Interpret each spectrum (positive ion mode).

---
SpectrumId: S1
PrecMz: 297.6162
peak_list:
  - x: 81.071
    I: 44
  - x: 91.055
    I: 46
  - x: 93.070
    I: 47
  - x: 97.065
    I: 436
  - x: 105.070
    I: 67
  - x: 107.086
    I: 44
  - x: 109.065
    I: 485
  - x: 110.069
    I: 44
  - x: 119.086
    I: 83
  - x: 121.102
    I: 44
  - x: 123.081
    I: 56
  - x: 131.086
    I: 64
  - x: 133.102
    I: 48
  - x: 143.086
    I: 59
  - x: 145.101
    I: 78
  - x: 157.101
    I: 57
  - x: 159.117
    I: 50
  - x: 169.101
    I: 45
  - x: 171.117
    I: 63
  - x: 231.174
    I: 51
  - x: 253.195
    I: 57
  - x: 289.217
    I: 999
Unknown.

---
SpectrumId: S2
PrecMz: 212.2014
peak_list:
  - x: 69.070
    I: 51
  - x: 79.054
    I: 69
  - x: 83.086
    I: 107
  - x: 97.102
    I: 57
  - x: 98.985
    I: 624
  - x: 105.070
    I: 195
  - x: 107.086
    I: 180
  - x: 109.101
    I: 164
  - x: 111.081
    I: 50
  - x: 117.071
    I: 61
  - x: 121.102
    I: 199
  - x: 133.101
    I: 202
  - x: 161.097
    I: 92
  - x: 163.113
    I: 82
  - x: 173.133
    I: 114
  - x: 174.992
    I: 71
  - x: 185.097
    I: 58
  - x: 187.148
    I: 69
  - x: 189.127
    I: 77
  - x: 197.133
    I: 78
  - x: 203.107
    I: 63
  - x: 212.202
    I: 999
Tentative composition C13H26NO+.

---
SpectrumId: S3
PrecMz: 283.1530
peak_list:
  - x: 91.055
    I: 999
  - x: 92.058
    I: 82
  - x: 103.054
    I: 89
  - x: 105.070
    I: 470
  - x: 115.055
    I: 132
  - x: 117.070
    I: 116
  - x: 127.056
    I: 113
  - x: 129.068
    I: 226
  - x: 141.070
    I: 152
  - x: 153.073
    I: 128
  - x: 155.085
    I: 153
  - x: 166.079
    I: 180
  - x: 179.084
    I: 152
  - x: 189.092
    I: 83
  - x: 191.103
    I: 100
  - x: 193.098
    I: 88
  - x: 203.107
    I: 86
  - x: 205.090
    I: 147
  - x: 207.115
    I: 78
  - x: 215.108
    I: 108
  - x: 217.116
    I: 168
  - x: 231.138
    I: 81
Fragments with one fitting formula: 141.070 C11H9+, 117.070 C9H9+, 115.055 C9H7+, 105.070 C8H9+, 103.054 C8H7+, 91.055 C7H7+. Formula candidates: C15H23O5+ (score 0.08, explains 55%).

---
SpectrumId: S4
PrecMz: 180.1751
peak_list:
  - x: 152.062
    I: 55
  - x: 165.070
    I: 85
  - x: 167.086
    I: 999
Tentative composition C12H22N+. Some main peaks are unassigned, so the spectrum may be mixed.

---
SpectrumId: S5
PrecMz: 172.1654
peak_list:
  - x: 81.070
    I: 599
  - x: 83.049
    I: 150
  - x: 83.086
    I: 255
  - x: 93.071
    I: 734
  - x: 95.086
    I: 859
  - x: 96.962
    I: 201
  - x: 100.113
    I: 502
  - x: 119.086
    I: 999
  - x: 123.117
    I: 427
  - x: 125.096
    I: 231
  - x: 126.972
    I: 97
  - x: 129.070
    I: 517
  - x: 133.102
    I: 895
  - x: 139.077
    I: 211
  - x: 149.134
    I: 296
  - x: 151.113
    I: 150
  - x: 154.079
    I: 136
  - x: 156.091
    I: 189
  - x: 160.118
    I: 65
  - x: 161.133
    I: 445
Unassigned.

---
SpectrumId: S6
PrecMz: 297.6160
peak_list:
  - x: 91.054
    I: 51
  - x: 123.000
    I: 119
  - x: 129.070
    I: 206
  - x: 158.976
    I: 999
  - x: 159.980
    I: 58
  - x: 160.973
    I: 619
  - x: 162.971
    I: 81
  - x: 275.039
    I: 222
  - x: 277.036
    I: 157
Fragments with one fitting formula: 91.054 C7H7+.

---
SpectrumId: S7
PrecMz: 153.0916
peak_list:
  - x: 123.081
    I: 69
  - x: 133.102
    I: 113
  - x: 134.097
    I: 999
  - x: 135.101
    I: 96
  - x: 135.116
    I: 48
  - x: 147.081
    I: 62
Tentative composition C9H13O2+. Some main peaks are unassigned, so the spectrum may be mixed.

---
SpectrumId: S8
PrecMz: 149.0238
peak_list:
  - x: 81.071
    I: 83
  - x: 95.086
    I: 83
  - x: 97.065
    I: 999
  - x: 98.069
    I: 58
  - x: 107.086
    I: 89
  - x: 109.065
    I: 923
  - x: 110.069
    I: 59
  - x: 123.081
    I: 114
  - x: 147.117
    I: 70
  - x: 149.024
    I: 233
Not annotated.

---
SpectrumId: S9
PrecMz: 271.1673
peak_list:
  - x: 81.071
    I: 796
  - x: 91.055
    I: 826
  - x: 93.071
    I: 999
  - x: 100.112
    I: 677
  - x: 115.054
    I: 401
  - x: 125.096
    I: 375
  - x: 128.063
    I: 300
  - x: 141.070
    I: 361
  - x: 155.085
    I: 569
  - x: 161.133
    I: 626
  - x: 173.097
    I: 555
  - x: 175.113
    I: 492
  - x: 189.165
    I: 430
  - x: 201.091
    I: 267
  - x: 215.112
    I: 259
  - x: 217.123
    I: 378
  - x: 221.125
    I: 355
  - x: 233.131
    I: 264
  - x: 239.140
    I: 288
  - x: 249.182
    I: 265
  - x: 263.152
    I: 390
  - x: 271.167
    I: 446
Tentative composition C16H24NaO2+. (p = 0.60).
Peaks:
- 271.167 = precursor
- 239.140 = C15H20NaO+ loss of CH4O
- 189.165 = C14H21+ loss of C2H3NaO2
- 175.113 = C12H15O+ loss of C4H9NaO
- 173.097 = C12H13O+ loss of C4H11NaO
- 161.133 = C12H17+
- 141.070 = C11H9+
- 128.063 = C10H8+•
- 125.096 = C8H13O+
- 115.054 = C9H7+
- 93.071 = C7H9+
- 91.055 = C7H7+
- 81.071 = C6H9+

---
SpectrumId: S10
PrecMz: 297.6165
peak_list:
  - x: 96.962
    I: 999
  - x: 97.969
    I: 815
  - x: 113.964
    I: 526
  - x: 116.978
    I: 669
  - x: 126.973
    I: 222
Likely inorganic or metal-containing ion. (p = 0.65).

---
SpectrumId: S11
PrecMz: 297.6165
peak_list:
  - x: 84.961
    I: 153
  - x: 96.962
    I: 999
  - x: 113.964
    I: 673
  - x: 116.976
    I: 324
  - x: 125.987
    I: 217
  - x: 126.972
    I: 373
Likely inorganic or metal-containing ion. (p = 0.65).

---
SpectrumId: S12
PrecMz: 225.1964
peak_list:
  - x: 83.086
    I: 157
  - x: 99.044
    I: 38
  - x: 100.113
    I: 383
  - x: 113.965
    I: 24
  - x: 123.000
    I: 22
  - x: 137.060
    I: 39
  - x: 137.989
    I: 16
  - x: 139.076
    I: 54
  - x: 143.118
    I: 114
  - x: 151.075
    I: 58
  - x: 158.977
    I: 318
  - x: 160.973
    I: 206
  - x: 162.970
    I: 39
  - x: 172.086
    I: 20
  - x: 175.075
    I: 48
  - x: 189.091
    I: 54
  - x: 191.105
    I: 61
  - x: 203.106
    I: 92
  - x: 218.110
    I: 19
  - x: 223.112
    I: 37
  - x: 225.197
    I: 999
Likely Dicyclohexylurea, O=C(NC1CCCCC1)NC1CCCCC1 (C13H24N2O, [M+H]+).

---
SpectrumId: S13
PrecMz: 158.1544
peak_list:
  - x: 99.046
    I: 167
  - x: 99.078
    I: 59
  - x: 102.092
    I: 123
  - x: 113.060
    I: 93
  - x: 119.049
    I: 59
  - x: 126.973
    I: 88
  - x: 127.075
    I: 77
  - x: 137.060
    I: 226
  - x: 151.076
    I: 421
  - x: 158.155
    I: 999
C9H20NO+; most likely C9H19NO as [M+H]+. No structure assigned.

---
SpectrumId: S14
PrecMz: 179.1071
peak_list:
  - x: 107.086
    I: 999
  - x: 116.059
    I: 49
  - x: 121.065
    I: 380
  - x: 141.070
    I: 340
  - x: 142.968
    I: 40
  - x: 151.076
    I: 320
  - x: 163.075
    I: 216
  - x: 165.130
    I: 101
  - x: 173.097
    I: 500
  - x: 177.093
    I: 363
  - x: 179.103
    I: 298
C11H15O2+; most likely C11H14O2 as [M+H]+. No structure assigned. (p = 0.86).
Peaks:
- 151.076 = C9H11O2+ loss of C2H4
- 121.065 = C8H9O+ loss of C3H6O
- 107.086 = C8H11+ loss of C3H4O2
Candidates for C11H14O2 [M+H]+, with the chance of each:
- 4-(4-Methoxyphenyl)-2-butanone, COc1ccc(CCC(C)=O)cc1 (0.09)
- CC(=O)C12C=CC3(OC3(C)C)C1C2 (0.04)
- not listed (0.87)

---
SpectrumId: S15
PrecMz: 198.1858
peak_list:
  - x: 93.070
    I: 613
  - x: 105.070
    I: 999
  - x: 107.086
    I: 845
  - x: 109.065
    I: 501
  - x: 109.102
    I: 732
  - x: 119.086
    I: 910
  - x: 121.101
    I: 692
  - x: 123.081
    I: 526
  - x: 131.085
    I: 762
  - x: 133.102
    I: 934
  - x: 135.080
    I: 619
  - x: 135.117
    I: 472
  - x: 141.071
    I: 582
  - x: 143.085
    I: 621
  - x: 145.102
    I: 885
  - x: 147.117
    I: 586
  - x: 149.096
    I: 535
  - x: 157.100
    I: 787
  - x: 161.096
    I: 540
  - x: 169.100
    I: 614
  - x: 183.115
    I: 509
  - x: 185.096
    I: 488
Tentative composition C12H24NO+. Some main peaks are unassigned, so the spectrum may be mixed.

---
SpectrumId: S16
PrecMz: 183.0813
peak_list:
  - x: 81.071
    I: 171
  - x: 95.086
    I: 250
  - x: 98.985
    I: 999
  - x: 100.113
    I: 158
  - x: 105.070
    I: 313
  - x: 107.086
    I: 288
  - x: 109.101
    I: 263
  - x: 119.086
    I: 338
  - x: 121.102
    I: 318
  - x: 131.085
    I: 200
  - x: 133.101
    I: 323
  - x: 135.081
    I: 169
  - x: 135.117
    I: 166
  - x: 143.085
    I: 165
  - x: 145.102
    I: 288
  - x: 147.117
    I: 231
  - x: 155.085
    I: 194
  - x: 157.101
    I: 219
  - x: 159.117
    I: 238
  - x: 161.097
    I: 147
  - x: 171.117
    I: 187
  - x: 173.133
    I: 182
Fragments with one fitting formula: 143.085 C11H11+, 133.101 C10H13+, 121.102 C9H13+, 119.086 C9H11+, 109.101 C8H13+, 107.086 C8H11+, 105.070 C8H9+.

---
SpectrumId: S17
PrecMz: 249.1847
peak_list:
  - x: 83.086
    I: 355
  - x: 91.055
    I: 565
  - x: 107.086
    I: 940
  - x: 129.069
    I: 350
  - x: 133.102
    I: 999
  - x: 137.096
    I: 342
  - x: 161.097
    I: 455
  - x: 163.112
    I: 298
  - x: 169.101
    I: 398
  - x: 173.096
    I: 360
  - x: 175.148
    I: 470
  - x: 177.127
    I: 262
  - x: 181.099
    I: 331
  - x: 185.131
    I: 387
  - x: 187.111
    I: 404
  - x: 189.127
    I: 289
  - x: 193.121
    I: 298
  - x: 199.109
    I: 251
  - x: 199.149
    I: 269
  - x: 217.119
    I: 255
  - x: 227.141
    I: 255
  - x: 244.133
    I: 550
Tentative composition C16H25O2+. (p = 0.80).
Peaks:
- 199.149 = C15H19+ loss of CH6O2
- 189.127 = C13H17O+ loss of C3H8O
- 177.127 = C12H17O+ loss of C4H8O
- 175.148 = C13H19+ loss of C3H6O2
- 163.112 = C11H15O+ loss of C5H10O
- 161.097 = C11H13O+ loss of C5H12O
- 137.096 = C9H13O+
- 133.102 = C10H13+
- 129.069 = C10H9+
- 107.086 = C8H11+
- 91.055 = C7H7+
- 83.086 = C6H11+

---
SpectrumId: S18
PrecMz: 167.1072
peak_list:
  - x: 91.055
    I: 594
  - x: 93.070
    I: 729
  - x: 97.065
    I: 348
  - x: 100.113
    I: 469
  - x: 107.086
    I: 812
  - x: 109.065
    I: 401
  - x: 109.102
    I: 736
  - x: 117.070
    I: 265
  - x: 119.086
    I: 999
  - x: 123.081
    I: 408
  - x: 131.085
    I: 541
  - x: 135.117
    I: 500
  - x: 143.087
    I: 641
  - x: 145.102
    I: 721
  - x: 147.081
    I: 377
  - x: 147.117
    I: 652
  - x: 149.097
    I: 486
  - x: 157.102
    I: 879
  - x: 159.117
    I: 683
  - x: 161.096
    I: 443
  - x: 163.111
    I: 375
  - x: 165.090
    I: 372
C10H15O2+; most likely C10H14O2 as [M+H]+. No structure assigned.

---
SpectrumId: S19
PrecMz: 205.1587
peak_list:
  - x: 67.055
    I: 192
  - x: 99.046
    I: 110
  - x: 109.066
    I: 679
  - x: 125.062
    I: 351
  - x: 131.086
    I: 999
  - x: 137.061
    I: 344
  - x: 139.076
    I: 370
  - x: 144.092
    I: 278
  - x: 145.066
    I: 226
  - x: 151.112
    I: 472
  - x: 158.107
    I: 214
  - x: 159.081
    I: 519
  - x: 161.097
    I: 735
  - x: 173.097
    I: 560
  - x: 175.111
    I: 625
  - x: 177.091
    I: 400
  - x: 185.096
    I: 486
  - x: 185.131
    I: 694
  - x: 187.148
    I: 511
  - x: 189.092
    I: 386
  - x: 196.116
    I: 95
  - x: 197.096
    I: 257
Tentative composition C14H21O+.

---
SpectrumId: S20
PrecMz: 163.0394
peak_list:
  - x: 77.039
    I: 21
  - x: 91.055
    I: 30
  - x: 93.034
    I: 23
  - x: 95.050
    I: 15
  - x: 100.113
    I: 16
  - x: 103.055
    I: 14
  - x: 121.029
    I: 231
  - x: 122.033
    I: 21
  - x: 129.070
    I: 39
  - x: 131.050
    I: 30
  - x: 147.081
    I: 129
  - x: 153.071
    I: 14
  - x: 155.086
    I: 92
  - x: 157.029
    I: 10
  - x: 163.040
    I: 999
C9H7O3+; most likely C9H6O3 as [M+H]+. No structure assigned.

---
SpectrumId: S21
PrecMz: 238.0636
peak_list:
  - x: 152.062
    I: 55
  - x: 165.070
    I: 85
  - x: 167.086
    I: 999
Formula candidates: C13H13KNO+ (score 0.10, explains 80%).

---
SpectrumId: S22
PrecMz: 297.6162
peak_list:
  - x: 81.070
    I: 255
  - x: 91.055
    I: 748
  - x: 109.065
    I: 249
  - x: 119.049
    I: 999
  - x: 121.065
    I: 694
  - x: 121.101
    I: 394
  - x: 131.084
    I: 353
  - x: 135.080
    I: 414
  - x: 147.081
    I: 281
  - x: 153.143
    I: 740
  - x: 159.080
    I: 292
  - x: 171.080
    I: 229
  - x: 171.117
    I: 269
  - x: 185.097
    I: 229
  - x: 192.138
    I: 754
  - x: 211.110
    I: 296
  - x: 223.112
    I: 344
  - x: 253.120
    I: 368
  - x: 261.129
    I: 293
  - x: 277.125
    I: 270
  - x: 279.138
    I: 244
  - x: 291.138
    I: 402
Fragments with one fitting formula: 91.055 C7H7+, 81.070 C6H9+.
